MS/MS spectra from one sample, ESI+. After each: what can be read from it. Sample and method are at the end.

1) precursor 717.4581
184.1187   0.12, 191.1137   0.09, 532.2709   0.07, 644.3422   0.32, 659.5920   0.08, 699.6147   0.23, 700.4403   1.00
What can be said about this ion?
Tentative composition C42H61N4O6+. A better scan would help confirm this. Eluted at 649 s.

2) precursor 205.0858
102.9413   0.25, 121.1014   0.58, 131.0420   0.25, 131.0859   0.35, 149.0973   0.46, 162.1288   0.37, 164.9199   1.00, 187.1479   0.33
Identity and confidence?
Tentative composition C12H13O3+. A better scan would help confirm this. Eluted at 571 s.

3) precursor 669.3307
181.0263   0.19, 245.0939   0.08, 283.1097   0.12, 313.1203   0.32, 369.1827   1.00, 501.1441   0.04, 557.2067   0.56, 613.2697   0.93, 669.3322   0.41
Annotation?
Mass differences fit C4H8 to 613.2697. Formula candidates: C34H55O9P2+ 0.20. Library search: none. Eluted at 534 s.

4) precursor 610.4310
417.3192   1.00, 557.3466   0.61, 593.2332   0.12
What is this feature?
Tentative composition C34H60NO8+. A better scan would help confirm this. Eluted at 571 s.

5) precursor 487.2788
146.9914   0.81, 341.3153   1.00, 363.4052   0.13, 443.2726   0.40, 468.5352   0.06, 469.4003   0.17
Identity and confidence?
Tentative composition C23H45NaO7P+. A better scan would help confirm this. Eluted at 557 s.

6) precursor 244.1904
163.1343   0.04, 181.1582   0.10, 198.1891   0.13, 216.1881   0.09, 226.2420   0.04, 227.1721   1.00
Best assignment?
Ion formula C13H26NO3+; adduct and structure open. A better scan would help confirm this. Some main peaks are unassigned, so the spectrum may be mixed. Eluted at 625 s.

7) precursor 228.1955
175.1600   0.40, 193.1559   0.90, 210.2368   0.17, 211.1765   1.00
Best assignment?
Tentative composition C13H26NO2+. Some main peaks are unassigned, so the spectrum may be mixed. Eluted at 624 s.

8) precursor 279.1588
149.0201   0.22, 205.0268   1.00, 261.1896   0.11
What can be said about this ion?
Ion formula C16H23O4+; adduct and structure open. A better scan would help confirm this. Some main peaks are unassigned, so the spectrum may be mixed. Eluted at 608 s.

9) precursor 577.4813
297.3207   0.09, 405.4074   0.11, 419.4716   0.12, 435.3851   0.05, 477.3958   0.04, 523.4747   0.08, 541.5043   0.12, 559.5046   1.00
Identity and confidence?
Tentative composition C36H65O5+. A better scan would help confirm this. Some main peaks are unassigned, so the spectrum may be mixed. Eluted at 616 s.

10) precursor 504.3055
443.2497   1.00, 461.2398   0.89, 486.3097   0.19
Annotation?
Ion formula C23H48NNaO7P+; adduct and structure open. A better scan would help confirm this. Some main peaks are unassigned, so the spectrum may be mixed. Eluted at 570 s.

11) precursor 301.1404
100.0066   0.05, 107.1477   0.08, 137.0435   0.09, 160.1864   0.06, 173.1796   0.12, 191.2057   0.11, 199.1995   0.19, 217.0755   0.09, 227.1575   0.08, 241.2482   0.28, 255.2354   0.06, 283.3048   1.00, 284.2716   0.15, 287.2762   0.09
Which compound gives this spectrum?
Ion formula C16H22NaO4+; adduct and structure open. Another ion of the same compound would help confirm this. Some main peaks are unassigned, so the spectrum may be mixed. Eluted at 578 s.

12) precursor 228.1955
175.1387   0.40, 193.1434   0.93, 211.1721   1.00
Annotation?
Tentative composition C13H26NO2+. Some main peaks are unassigned, so the spectrum may be mixed. Eluted at 592 s.

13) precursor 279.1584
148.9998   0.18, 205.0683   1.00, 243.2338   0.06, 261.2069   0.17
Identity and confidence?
Ion formula C16H23O4+; adduct and structure open. A better scan would help confirm this. Some main peaks are unassigned, so the spectrum may be mixed. Eluted at 560 s.

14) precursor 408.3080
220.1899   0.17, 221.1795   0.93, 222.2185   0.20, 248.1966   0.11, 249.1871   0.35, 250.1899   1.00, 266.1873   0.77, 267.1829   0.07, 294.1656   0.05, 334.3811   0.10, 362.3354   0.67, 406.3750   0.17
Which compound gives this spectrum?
Tentative composition C22H43NNaO4+. Another ion of the same compound would help confirm this. Eluted at 593 s.

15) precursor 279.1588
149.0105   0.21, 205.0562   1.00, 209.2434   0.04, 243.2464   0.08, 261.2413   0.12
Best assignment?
Ion formula C16H23O4+; adduct and structure open. A better scan would help confirm this. Some main peaks are unassigned, so the spectrum may be mixed. Eluted at 646 s.

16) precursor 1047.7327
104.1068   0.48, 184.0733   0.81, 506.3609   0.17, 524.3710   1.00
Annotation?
Ion formula C52H109N2O14P2+; adduct and structure open. Eluted at 551 s.
Peak formulas, by exact mass: 506.3609 = C26H53NO6P+ | 184.0733 = C5H15NO4P+ | 104.1068 = C5H14NO+

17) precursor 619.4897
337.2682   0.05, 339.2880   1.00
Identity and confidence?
Tentative composition C36H68NaO6+. A better scan would help confirm this. Eluted at 564 s.
Peak formulas, by exact mass: 339.2880 = C19H40NaO3+

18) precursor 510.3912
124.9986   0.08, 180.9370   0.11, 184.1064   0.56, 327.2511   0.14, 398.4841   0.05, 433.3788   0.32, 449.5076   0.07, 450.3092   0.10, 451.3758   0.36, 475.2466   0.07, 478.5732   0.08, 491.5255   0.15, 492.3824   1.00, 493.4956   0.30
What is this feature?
Tentative composition C26H57NO6P+. Eluted at 608 s.

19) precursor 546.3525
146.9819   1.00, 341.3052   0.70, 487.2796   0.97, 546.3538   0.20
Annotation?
Probably LPC 18:0, C26H54NO7P, as [M+Na]+. Eluted at 528 s.
Peak formulas, by exact mass: 546.3538 = C26H54NNaO7P+ (precursor) | 487.2796 = C23H45NaO7P+ loss of C3H9N | 341.3052 = C21H41O3+ | 146.9819 = C2H5NaO4P+

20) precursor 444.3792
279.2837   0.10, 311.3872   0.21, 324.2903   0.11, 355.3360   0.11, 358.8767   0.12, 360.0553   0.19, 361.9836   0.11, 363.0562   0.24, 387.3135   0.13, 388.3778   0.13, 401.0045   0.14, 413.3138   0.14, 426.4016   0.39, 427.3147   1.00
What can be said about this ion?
Likely siloxane background ion. A better scan would help confirm this. Eluted at 635 s.

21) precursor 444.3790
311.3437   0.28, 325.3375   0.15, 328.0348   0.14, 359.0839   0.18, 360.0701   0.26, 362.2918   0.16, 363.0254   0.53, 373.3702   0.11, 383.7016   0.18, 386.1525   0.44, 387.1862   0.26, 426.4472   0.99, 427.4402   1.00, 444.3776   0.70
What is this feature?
Likely siloxane background ion. A better scan would help confirm this. Eluted at 613 s.

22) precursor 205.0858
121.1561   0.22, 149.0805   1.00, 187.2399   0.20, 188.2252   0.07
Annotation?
Tentative composition C12H13O3+. A better scan would help confirm this. Some main peaks are unassigned, so the spectrum may be mixed. Eluted at 614 s.

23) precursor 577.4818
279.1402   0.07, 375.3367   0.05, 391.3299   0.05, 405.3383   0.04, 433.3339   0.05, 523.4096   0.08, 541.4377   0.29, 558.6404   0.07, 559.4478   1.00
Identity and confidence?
Ion formula C36H65O5+; adduct and structure open. A better scan would help confirm this. Some main peaks are unassigned, so the spectrum may be mixed. Eluted at 520 s.

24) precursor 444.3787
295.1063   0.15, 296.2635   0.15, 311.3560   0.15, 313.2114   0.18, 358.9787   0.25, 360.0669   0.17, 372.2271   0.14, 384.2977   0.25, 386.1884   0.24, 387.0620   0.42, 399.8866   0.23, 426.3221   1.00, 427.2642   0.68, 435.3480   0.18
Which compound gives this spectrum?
Tentative composition C24H50N3O4+. A better scan would help confirm this. Some main peaks are unassigned, so the spectrum may be mixed. Eluted at 587 s.

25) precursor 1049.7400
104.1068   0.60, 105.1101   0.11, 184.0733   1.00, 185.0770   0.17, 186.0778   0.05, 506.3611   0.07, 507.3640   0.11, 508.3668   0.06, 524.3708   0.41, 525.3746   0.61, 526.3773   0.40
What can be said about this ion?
Tentative composition C52H109N2O14P2+. The selected precursor is its M+2 isotope peak. Eluted at 554 s.

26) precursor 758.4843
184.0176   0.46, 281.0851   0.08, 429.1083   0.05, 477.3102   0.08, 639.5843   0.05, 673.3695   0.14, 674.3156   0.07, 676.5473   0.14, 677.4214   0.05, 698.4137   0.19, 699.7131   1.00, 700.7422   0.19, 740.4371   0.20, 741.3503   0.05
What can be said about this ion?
Tentative composition C44H64N5O6+. Another ion of the same compound would help confirm this. Some main peaks are unassigned, so the spectrum may be mixed. Eluted at 647 s.

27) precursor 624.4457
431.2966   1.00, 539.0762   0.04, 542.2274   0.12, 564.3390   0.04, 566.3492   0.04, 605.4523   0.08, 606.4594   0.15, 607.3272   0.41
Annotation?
Ion formula C35H62NO8+; adduct and structure open. A better scan would help confirm this. Eluted at 601 s.

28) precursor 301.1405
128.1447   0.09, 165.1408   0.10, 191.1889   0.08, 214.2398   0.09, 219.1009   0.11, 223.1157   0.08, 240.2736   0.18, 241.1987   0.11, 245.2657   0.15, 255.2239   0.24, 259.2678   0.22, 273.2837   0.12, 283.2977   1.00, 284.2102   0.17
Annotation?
Ion formula C16H22NaO4+; adduct and structure open. Another ion of the same compound would help confirm this. Some main peaks are unassigned, so the spectrum may be mixed. Eluted at 667 s.

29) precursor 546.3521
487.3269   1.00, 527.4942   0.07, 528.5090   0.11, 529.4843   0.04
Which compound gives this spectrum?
Tentative composition C26H54NNaO7P+. A better scan would help confirm this. Some main peaks are unassigned, so the spectrum may be mixed. Eluted at 567 s.

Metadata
Species: Homo sapiens
Acquired on: LTQ Velos ETD
Sample: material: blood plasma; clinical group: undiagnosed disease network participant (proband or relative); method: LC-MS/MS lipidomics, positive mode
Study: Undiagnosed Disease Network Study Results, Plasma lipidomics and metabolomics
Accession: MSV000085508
